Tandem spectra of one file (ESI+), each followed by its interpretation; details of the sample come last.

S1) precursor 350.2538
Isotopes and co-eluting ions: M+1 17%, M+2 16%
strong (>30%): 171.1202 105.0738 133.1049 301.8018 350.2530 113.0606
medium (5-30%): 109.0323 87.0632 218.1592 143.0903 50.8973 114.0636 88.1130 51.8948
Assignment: Small ions: 113.0606 C6H9O2+, 88.1130 C5H14N+. No formula scored well. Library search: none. Eluted at 295 s. Collision energy 40.

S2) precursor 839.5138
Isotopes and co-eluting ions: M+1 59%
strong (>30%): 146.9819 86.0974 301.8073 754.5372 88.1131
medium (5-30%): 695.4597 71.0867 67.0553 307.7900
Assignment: Small ions: 88.1131 C5H14N+, 86.0974 C5H12N+. No formula scored well. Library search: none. Eluted at 307 s. Collision energy 40.

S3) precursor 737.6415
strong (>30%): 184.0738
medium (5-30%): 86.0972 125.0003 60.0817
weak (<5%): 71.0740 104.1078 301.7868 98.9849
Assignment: Small ions: 86.0972 C5H12N+, 60.0817 C3H10N+. No formula scored well. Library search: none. Eluted at 298 s. Collision energy 40.

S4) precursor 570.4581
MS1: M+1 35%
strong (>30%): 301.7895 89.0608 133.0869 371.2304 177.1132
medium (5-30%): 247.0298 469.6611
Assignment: Likely formula C29H60O9 ([M+NH4]+, ion C29H64NO9+). Likely class: Organooxygen compounds. A better scan would help confirm this. Eluted at 302 s. Collision energy 40.
Assigned peaks: 371.2304 C16H35O9+; 177.1132 C8H17O4+; 133.0869 C6H13O3+; 89.0608 C4H9O2+
Candidates for C29H60O9 [M+NH4]+, with the chance of each: CCCCCCCCCCCC(C)OCCOCCOCCOCCOCCOCCOCCOCCO, p=0.23; CCCCCCCCCCCCCOCCOCCOCCOCCOCCOCCOCCOCCO, p=0.13; CCCCCCCCCCC(CC)OCCOCCOCCOCCOCCOCCOCCOCCO (in silico), p=0.03; CCCCCCC(CCCCCC)OCCOCCOCCOCCOCCOCCOCCOCCO (in silico), p=0.03; none of these, p=0.58

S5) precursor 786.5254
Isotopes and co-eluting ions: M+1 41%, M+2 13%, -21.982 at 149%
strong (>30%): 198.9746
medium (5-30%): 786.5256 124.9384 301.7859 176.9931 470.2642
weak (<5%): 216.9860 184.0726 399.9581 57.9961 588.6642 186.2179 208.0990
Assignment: Ion formula probably C42H77NO10P+. A better scan would help confirm this. Eluted at 291 s. Collision energy 40.

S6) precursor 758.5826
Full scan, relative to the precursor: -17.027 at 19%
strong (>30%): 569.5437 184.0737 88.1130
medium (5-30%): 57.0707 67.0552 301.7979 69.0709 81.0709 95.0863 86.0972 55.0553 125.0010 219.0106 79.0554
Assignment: Small ions: 95.0863 C7H11+, 88.1130 C5H14N+, 86.0972 C5H12N+, 81.0709 C6H9+, 69.0709 C5H9+, 67.0552 C5H7+, 57.0707 C4H9+. No formula scored well. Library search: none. Eluted at 288 s. Collision energy 40.

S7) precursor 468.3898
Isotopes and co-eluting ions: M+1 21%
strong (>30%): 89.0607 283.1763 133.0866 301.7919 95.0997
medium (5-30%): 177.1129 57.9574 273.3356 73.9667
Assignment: Likely formula C24H50O7 ([M+NH4]+, ion C24H54NO7+). Likely class: Organooxygen compounds. Eluted at 305 s. Collision energy 40.
Assigned peaks: 283.1763 C12H27O7+
Candidates for C24H50O7 [M+NH4]+, with the chance of each: Hexaethylene glycol monododecyl ether, CCCCCCCCCCCCOCCOCCOCCOCCOCCOCCO, p=0.14; CCCCCCCCCCC(C)OCCOCCOCCOCCOCCOCCO (in silico), p=0.10; CC(C)CC(C)CC(CC(C)C)OCCOCCOCCOCCOCCOCCO, p=0.05; none of these, p=0.71

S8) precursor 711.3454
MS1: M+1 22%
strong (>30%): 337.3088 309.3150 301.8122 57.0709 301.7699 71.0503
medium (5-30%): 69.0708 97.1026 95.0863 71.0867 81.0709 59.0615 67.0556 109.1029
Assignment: Small ions: 95.0863 C7H11+, 81.0709 C6H9+, 69.0708 C5H9+. No formula scored well. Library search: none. Eluted at 288 s. Collision energy 40.

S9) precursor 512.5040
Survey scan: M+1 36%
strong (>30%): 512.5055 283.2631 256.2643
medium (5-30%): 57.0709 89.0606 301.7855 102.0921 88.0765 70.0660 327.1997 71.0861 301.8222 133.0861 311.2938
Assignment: The ion is C32H66NO3+. Likely class: Fatty Acyls. Eluted at 281 s. Collision energy 40.
Assigned peaks: 512.5055 precursor; 256.2643 C16H34NO+; 71.0861 C5H11+; 57.0709 C4H9+

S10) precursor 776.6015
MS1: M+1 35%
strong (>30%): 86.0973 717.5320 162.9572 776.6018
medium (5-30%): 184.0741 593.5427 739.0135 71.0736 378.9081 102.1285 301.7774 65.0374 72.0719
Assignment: Losses from the precursor: C3H9N to 717.5320. Small ions: 102.1285 C6H16N+, 86.0973 C5H12N+. No formula scored well. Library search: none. Eluted at 297 s. Collision energy 40.

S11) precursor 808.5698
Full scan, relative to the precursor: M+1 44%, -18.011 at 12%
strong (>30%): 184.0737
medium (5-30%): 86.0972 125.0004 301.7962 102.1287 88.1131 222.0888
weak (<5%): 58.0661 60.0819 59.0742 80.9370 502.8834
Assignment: [M+H]+ of C42H82NO11P; a weak lead is CCCCCCCCCCCCCCCC(=O)OCC(COP(=O)([O-])OCC[N+](C)(C)C)OC(=O)CCCCCCCC1OOC(CCCCCCCC)O1 or something close to it. Likely class: Glycerophospholipids. Eluted at 282 s. Collision energy 40.
Assigned peaks: 184.0737 C5H15NO4P+; 125.0004 C2H6O4P+; 102.1287 C6H16N+; 88.1131 C5H14N+; 86.0972 C5H12N+; 60.0819 C3H10N+; 58.0661 C3H8N+
Candidates for C42H82NO11P [M+H]+, with the chance of each: CCCCCCCCCCCCCCCC(=O)OCC(COP(=O)([O-])OCC[N+](C)(C)C)OC(=O)CCCCCCCC1OOC(CCCCCCCC)O1, p=0.33; none of these, p=0.67

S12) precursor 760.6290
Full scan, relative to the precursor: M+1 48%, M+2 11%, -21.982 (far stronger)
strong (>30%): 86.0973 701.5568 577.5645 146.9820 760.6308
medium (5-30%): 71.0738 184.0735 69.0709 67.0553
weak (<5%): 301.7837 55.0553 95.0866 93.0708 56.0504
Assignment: Small ions: 86.0973 C5H12N+, 69.0709 C5H9+. No formula scored well. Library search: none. Eluted at 298 s. Collision energy 40.

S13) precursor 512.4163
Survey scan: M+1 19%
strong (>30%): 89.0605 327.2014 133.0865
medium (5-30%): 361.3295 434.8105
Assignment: Likely formula C26H54O8 ([M+NH4]+, ion C26H58NO8+). Likely class: Organooxygen compounds. Eluted at 303 s. Collision energy 40.
Assigned peaks: 133.0865 C6H13O3+; 89.0605 C4H9O2+
Candidates for C26H54O8 [M+NH4]+, with the chance of each: Dodecylheptaglycol, CCCCCCCCCCCCOCCOCCOCCOCCOCCOCCOCCO, p=0.44; CCCCCCOCCOCCOCCOCCOCCOCCOCCOCCCCCC, p=0.10; CCCCCCCOCCOCCOCCOCCOCCOCCOCCOCCCCC, p=0.08; none of these, p=0.38

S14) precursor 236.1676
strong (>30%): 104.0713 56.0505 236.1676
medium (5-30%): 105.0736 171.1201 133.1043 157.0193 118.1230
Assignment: Small ions: 118.1230 C6H16NO+, 104.0713 C4H10NO2+. No formula scored well. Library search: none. Eluted at 297 s. Collision energy 40.

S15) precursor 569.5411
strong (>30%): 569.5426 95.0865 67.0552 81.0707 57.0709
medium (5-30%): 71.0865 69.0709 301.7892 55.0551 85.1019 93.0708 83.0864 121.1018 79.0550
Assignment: Small ions: 121.1018 C9H13+, 95.0865 C7H11+, 93.0708 C7H9+, 85.1019 C6H13+, 83.0864 C6H11+, 81.0707 C6H9+, 79.0550 C6H7+, 71.0865 C5H11+, 69.0709 C5H9+, 67.0552 C5H7+, 55.0551 C4H7+. No formula scored well. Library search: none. Eluted at 289 s. Collision energy 40.

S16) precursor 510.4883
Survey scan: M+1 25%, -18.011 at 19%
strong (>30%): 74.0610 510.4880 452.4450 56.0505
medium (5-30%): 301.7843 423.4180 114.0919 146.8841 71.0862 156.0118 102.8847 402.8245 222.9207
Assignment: Ion formula probably C32H64NO3+. Eluted at 308 s. Collision energy 40.
Assigned peaks: 510.4880 precursor; 114.0919 C6H12NO+; 74.0610 C3H8NO+; 71.0862 C5H11+; 56.0505 C3H6N+

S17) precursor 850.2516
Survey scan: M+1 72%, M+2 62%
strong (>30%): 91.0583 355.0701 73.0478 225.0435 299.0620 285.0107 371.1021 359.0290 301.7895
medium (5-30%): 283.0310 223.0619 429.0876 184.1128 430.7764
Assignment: Likely siloxane background ion. Eluted at 281 s. Collision energy 40.

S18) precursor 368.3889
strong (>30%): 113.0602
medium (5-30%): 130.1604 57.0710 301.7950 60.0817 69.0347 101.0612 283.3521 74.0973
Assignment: Small ions: 130.1604 C8H20N+, 113.0602 C6H9O2+, 74.0973 C4H12N+. No formula scored well. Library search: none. The spectrum may be mixed. Eluted at 282 s. Collision energy 40.

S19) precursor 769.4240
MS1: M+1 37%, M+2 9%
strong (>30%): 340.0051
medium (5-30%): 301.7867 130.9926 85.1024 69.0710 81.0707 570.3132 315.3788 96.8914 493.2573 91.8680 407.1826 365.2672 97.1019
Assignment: Small ions: 97.1019 C7H13+, 81.0707 C6H9+. No formula scored well. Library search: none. Eluted at 306 s. Collision energy 40.

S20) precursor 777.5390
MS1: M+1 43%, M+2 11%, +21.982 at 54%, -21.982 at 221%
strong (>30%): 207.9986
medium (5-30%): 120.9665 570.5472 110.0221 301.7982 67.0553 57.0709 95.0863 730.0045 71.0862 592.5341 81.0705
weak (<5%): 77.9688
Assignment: Ion formula probably C40H78N2O10P+. Another ion of the same compound would help confirm this. Eluted at 283 s. Collision energy 40.
Assigned peaks: 592.5341 C37H70NO4+; 95.0863 C7H11+; 81.0705 C6H9+; 71.0862 C5H11+; 67.0553 C5H7+; 57.0709 C4H9+

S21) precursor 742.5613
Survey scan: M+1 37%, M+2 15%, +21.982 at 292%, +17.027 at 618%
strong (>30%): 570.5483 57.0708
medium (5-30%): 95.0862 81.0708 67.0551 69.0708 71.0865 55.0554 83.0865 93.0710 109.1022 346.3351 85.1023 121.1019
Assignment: Small ions: 121.1019 C9H13+, 109.1022 C8H13+, 95.0862 C7H11+, 93.0710 C7H9+, 83.0865 C6H11+, 81.0708 C6H9+, 71.0865 C5H11+, 69.0708 C5H9+, 67.0551 C5H7+. No formula scored well. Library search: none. Eluted at 287 s. Collision energy 40.

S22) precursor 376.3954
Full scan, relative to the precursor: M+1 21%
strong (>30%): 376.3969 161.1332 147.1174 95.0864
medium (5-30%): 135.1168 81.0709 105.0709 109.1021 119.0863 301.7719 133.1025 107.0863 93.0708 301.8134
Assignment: Small ions: 161.1332 C12H17+, 147.1174 C11H15+, 133.1025 C10H13+, 119.0863 C9H11+, 109.1021 C8H13+, 107.0863 C8H11+, 105.0709 C8H9+, 95.0864 C7H11+, 93.0708 C7H9+, 81.0709 C6H9+. No formula scored well. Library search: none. Eluted at 295 s. Collision energy 40.

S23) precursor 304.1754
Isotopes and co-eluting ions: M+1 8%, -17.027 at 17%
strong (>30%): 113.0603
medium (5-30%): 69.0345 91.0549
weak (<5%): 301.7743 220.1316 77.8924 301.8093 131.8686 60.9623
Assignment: [M+NH4]+ of C14H22O6, probably C=C(C)C(=O)OCCOCCOCCOC(=O)C(=C)C. Likely class: Carboxylic acids and derivatives. Eluted at 294 s. Collision energy 40.
Assigned peaks: 113.0603 C6H9O2+ (piece *CCOC(=O)C(=C)C); 91.0549 C7H7+; 69.0345 C4H5O+ (piece *C(=O)C(=C)C)
Candidates for C14H22O6 [M+NH4]+, with the chance of each: C=C(C)C(=O)OCCOCCOCCOC(=O)C(=C)C, p=0.74; none of these, p=0.26

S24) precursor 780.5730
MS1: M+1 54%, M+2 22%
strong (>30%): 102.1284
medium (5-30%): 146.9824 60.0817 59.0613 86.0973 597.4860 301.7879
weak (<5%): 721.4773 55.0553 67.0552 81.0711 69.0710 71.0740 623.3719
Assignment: Small ions: 102.1284 C6H16N+, 86.0973 C5H12N+. No formula scored well. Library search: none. Eluted at 308 s. Collision energy 40.

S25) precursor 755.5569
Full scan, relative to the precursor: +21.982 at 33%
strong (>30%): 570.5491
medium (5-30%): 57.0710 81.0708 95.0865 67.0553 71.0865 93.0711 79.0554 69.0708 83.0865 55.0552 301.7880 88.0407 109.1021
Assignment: Small ions: 109.1021 C8H13+, 95.0865 C7H11+, 83.0865 C6H11+, 81.0708 C6H9+, 71.0865 C5H11+, 69.0708 C5H9+. No formula scored well. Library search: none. Eluted at 281 s. Collision energy 40.

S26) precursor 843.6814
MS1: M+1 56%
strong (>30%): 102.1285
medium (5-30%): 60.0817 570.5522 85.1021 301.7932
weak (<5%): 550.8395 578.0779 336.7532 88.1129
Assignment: Small ions: 102.1285 C6H16N+, 85.1021 C6H13+, 60.0817 C3H10N+. No formula scored well. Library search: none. Eluted at 288 s. Collision energy 40.

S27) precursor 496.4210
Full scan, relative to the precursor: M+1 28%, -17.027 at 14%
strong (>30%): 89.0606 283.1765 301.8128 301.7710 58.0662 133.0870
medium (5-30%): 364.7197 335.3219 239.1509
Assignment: Ion formula probably C26H58NO7+. Eluted at 290 s. Collision energy 40.
Assigned peaks: 283.1765 C12H27O7+; 239.1509 C10H23O6+

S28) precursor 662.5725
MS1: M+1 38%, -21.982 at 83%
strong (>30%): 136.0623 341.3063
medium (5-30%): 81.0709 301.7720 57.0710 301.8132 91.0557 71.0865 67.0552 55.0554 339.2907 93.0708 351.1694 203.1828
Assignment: Ion formula probably C41H76NO5+. The call may need more than this one scan. Eluted at 299 s. Collision energy 40.
Assigned peaks: 341.3063 C21H41O3+; 339.2907 C21H39O3+; 93.0708 C7H9+; 91.0557 C7H7+; 81.0709 C6H9+; 71.0865 C5H11+; 67.0552 C5H7+; 57.0710 C4H9+; 55.0554 C4H7+

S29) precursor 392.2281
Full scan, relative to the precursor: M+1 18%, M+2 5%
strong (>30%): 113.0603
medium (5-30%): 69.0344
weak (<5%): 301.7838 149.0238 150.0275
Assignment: [M+NH4]+ of C18H30O8; a weak lead is C=C(C)C(=O)OCCOCCOCCOCCOCCOC(=O)C(=C)C or something close to it. Eluted at 307 s. Collision energy 40.
Assigned peaks: 113.0603 C6H9O2+; 69.0344 C4H5O+
Candidates for C18H30O8 [M+NH4]+, with the chance of each: C=C(C)C(=O)OCCOCCOCCOCCOCCOC(=O)C(=C)C, p=0.37; none of these, p=0.63

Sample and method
Mass spectrometer: Thermo Q Exactive HF hybrid Orbitrap
Study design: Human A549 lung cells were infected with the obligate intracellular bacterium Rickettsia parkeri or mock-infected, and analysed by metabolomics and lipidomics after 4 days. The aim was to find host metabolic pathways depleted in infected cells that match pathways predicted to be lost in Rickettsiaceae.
Run type: blank
Dataset: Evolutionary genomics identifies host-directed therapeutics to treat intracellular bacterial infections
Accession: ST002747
